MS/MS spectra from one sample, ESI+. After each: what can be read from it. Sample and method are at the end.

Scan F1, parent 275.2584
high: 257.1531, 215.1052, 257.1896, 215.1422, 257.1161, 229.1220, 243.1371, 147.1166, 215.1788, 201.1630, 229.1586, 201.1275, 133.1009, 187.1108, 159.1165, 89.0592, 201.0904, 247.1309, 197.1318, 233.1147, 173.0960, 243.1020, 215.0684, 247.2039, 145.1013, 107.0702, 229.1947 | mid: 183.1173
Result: By mass alone: 107.0702 C4H11O3+, 89.0592 C4H9O2+. Possible markers: 89.0592 (polyethylene glycol unit). No formula scored well. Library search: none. It comes off at 902 s.

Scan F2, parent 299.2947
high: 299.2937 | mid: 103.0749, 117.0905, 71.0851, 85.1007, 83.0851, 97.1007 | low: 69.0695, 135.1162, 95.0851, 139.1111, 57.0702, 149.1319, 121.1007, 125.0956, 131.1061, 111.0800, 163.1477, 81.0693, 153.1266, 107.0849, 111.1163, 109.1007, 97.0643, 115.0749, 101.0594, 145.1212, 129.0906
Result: Tentatively Methyl stearate, CCCCCCCCCCCCCCCCCC(=O)OC or a related isomer (C19H38O2, [M+H]+). Likely class: Fatty Acyls. (p = 0.51). It comes off at 902 s.
Peaks: m/z 57.0702 C4H9+ | m/z 69.0695 C5H9+ | m/z 71.0851 C5H11+ | m/z 81.0693 C6H9+ | m/z 83.0851 C6H11+ | m/z 85.1007 C6H13+ | m/z 95.0851 C7H11+ | m/z 97.0643 C6H9O+ | m/z 97.1007 C7H13+ | m/z 101.0594 C5H9O2+ | m/z 103.0749 C5H11O2+ | m/z 107.0849 C8H11+ | m/z 109.1007 C8H13+ | m/z 111.0800 C7H11O+ | m/z 111.1163 C8H15+ | m/z 115.0749 C6H11O2+ | m/z 117.0905 C6H13O2+ | m/z 121.1007 C9H13+ | m/z 125.0956 C8H13O+ | m/z 129.0906 C7H13O2+ | m/z 131.1061 C7H15O2+ | m/z 135.1162 C10H15+ | m/z 139.1111 C9H15O+ | m/z 145.1212 C8H17O2+ | m/z 149.1319 C11H17+ | m/z 153.1266 C10H17O+ | m/z 163.1477 C12H19+ | m/z 299.2937 precursor
Structure candidates for C19H38O2 [M+H]+, most likely first: Methyl stearate, CCCCCCCCCCCCCCCCCC(=O)OC (0.43) | none of these (0.57)

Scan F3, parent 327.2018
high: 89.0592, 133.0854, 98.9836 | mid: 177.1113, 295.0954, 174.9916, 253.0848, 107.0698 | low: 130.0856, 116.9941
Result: Likely heptaethylene glycol, OCCOCCOCCOCCOCCOCCOCCO or a close isomer (C14H30O8, [M+H]+). (p = 0.81). It comes off at 902 s.
Peaks: m/z 89.0592 C4H9O2+ | m/z 107.0698 C4H11O3+ | m/z 133.0854 C6H13O3+ | m/z 177.1113 C8H17O4+
Structure candidates for C14H30O8 [M+H]+, most likely first: heptaethylene glycol, OCCOCCOCCOCCOCCOCCOCCO (0.47) | none of these (0.53)

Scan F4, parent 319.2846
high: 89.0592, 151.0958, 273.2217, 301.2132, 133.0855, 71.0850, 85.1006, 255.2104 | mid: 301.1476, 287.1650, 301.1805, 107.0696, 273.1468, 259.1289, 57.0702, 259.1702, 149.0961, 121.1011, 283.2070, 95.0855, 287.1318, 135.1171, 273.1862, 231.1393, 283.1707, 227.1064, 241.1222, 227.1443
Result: Likely Triethylene Glycol Monododecyl Ether, CCCCCCCCCCCCOCCOCCOCCO or a close isomer (C18H38O4, [M+H]+). Likely class: Organooxygen compounds. (p = 0.83). It comes off at 903 s.
Peaks: m/z 57.0702 C4H9+ | m/z 71.0850 C5H11+ | m/z 85.1006 C6H13+ | m/z 95.0855 C7H11+ | m/z 107.0696 C4H11O3+ | m/z 121.1011 C9H13+ | m/z 135.1171 C10H15+ | m/z 151.0958 C6H15O4+
Structure candidates for C18H38O4 [M+H]+, most likely first: Triethylene Glycol Monododecyl Ether, CCCCCCCCCCCCOCCOCCOCCO (0.31) | none of these (0.69)

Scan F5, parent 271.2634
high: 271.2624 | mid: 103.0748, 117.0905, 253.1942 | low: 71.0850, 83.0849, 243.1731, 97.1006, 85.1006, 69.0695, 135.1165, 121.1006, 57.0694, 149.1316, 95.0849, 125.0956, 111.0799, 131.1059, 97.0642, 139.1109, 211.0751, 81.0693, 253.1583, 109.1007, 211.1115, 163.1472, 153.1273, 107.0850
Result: C17H35O2+; most likely C17H34O2 as [M+H]+. No structure assigned. Likely class: Fatty Acyls. (p = 0.99). It comes off at 905 s.
Peaks: m/z 57.0694 C4H9+ | m/z 69.0695 C5H9+ | m/z 71.0850 C5H11+ | m/z 81.0693 C6H9+ | m/z 83.0849 C6H11+ | m/z 85.1006 C6H13+ | m/z 95.0849 C7H11+ | m/z 97.0642 C6H9O+ | m/z 97.1006 C7H13+ | m/z 103.0748 C5H11O2+ | m/z 107.0850 C8H11+ | m/z 109.1007 C8H13+ | m/z 111.0799 C7H11O+ | m/z 117.0905 C6H13O2+ | m/z 121.1006 C9H13+ | m/z 125.0956 C8H13O+ | m/z 131.1059 C7H15O2+ | m/z 135.1165 C10H15+ | m/z 139.1109 C9H15O+ | m/z 149.1316 C11H17+ | m/z 271.2624 precursor
Structure candidates for C17H34O2 [M+H]+, most likely first: Methyl hexadecanoate, CCCCCCCCCCCCCCCC(=O)OC (0.13) | none of these (0.87)

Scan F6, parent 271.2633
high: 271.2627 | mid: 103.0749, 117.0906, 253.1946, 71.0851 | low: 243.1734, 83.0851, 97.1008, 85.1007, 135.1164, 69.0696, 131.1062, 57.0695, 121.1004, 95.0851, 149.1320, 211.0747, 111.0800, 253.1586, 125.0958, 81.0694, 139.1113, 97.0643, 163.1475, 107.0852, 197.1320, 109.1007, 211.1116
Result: C17H35O2+; most likely C17H34O2 as [M+H]+. No structure assigned. Likely class: Fatty Acyls. (p = 0.99). It comes off at 905 s.
Peaks: m/z 57.0695 C4H9+ | m/z 69.0696 C5H9+ | m/z 71.0851 C5H11+ | m/z 81.0694 C6H9+ | m/z 83.0851 C6H11+ | m/z 85.1007 C6H13+ | m/z 95.0851 C7H11+ | m/z 97.0643 C6H9O+ | m/z 97.1008 C7H13+ | m/z 103.0749 C5H11O2+ | m/z 107.0852 C8H11+ | m/z 109.1007 C8H13+ | m/z 111.0800 C7H11O+ | m/z 117.0906 C6H13O2+ | m/z 121.1004 C9H13+ | m/z 125.0958 C8H13O+ | m/z 131.1062 C7H15O2+ | m/z 135.1164 C10H15+ | m/z 139.1113 C9H15O+ | m/z 149.1320 C11H17+ | m/z 271.2627 precursor
Structure candidates for C17H34O2 [M+H]+, most likely first: Methyl hexadecanoate, CCCCCCCCCCCCCCCC(=O)OC (0.13) | none of these (0.87)

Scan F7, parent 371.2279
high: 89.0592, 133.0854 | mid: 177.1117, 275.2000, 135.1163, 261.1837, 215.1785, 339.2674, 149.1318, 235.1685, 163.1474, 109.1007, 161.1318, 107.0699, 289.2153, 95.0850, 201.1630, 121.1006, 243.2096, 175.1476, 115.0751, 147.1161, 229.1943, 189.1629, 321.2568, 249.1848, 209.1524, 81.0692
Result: Likely Octaethylene glycol, OCCOCCOCCOCCOCCOCCOCCOCCO or a close isomer (C16H34O9, [M+H]+). (p = 0.84). It comes off at 906 s.
Peaks: m/z 81.0692 C6H9+ | m/z 89.0592 C4H9O2+ | m/z 95.0850 C7H11+ | m/z 107.0699 C4H11O3+ | m/z 109.1007 C8H13+ | m/z 115.0751 C6H11O2+ | m/z 121.1006 C9H13+ | m/z 133.0854 C6H13O3+ | m/z 135.1163 C10H15+ | m/z 147.1161 C11H15+ | m/z 149.1318 C11H17+ | m/z 161.1318 C12H17+ | m/z 163.1474 C12H19+ | m/z 175.1476 C13H19+ | m/z 177.1117 C8H17O4+ | m/z 189.1629 C14H21+ | m/z 201.1630 C15H21+ | m/z 209.1524 C13H21O2+ | m/z 235.1685 C15H23O2+
Structure candidates for C16H34O9 [M+H]+, most likely first: Octaethylene glycol, OCCOCCOCCOCCOCCOCCOCCOCCO (0.30) | none of these (0.70)

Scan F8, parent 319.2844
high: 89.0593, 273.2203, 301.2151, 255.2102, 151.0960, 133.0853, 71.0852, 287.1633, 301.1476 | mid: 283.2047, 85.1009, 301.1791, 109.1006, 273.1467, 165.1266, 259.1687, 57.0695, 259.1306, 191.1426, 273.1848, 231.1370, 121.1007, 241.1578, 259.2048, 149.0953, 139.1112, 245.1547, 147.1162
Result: Likely Triethylene Glycol Monododecyl Ether, CCCCCCCCCCCCOCCOCCOCCO or a close isomer (C18H38O4, [M+H]+). It comes off at 908 s.

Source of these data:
Source given for the study: environmental samples
Acquired on: LTQ Orbitrap Elite
Study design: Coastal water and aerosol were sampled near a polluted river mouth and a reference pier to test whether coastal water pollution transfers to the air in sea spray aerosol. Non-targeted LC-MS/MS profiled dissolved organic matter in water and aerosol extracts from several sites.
Sample: extract: PPL solid-phase extraction; site: Tijuana River; material: seawater or river water; latitude and longitude as deposited: 32.55 N, 117.08 W; setting: river water (Tijuana River); method: LC-MS/MS positive mode, LTQ Orbitrap Elite
Data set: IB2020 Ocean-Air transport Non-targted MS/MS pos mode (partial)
